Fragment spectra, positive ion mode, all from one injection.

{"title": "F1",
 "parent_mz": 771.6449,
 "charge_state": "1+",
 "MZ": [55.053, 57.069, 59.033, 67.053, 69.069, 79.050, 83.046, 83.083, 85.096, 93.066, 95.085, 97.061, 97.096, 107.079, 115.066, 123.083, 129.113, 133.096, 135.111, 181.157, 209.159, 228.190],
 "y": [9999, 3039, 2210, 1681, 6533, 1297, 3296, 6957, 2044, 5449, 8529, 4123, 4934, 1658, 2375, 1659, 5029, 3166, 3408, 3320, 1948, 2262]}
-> Ion formula probably C44H87N2O8+. This scan alone may not settle the call. Observed at 29.5 min.

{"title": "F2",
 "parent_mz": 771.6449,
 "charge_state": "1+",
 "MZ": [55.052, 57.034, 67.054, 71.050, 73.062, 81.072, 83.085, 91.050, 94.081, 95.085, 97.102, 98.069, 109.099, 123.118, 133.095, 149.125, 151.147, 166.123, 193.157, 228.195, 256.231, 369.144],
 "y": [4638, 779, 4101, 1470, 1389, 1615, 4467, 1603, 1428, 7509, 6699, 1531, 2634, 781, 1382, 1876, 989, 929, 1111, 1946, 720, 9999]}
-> Ion formula probably C44H87N2O8+. This scan alone may not settle the call. Observed at 29.6 min.

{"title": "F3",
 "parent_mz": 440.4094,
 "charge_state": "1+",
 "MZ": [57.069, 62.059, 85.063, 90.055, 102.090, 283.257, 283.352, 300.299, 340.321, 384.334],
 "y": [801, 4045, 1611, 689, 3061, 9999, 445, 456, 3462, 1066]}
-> Small ions: 90.055 C3H8NO2+, 62.059 C2H8NO+, 57.069 C4H9+. Observed at 29.6 min.

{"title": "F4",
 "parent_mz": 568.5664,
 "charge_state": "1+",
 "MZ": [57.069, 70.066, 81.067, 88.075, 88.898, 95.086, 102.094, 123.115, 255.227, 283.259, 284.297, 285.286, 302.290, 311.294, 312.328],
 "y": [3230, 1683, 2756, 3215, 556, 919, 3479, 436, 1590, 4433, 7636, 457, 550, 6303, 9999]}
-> Composition C36H74NO3+; not identified further. This scan alone may not settle the call. Observed at 29.8 min.

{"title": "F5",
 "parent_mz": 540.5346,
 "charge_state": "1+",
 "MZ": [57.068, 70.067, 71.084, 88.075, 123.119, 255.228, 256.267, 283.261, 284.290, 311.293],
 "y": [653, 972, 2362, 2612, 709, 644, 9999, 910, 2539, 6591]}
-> Ion formula probably C34H70NO3+. The call may need more than this one scan. Some main peaks are unassigned, so the spectrum may be mixed. Observed at 29.8 min.

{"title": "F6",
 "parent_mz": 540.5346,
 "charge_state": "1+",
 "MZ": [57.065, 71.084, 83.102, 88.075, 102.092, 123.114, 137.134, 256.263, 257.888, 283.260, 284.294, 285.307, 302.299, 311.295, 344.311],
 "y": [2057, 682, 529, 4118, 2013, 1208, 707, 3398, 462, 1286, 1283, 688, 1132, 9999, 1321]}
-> Ion formula probably C34H70NO3+. This scan alone may not settle the call. Observed at 30.0 min.

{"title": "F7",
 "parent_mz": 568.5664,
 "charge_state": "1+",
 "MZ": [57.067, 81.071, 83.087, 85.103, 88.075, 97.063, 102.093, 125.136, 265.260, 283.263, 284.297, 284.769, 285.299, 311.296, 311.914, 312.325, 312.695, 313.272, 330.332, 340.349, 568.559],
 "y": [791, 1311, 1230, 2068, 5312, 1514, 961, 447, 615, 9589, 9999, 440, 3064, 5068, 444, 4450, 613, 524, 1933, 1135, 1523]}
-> Composition C36H74NO3+; not identified further. Class: Fatty Acyls. This scan alone may not settle the call. Observed at 30.2 min.

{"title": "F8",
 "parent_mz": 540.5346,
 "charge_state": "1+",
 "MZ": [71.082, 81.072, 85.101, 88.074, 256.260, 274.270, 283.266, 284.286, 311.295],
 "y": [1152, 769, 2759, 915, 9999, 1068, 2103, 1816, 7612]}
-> Composition C34H70NO3+; not identified further. This scan alone may not settle the call. Some main peaks are unassigned, so the spectrum may be mixed. Observed at 30.5 min.

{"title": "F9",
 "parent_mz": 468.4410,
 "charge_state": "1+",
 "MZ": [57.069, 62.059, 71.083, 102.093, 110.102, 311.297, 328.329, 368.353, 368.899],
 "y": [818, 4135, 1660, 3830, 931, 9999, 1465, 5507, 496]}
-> Ion formula probably C29H58NO3+. This scan alone may not settle the call. Observed at 31.2 min.

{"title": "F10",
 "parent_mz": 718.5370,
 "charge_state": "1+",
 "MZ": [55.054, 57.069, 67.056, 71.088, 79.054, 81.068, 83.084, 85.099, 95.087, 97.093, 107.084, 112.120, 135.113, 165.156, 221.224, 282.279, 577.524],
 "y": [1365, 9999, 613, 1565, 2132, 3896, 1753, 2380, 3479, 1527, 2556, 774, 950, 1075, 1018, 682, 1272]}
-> Composition C39H77NO8P+; not identified further. This scan alone may not settle the call. Some main peaks are unassigned, so the spectrum may be mixed. Observed at 33.7 min.

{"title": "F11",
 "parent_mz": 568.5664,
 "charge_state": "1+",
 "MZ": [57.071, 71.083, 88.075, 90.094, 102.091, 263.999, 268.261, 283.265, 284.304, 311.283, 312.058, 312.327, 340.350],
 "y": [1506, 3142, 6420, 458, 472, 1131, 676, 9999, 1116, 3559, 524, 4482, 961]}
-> Ion formula probably C36H74NO3+. Observed at 33.8 min.

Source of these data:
Species: Vibrio cholerae
Acquired on: 6530A Q-TOF LC/MS
Strain: O1 El Tor A1552 smooth variant
Medium: Lysogeny Broth
Dataset: Vibrio cholerae in planktonic and biofilm growth modes exposed to Ag nanoparticles
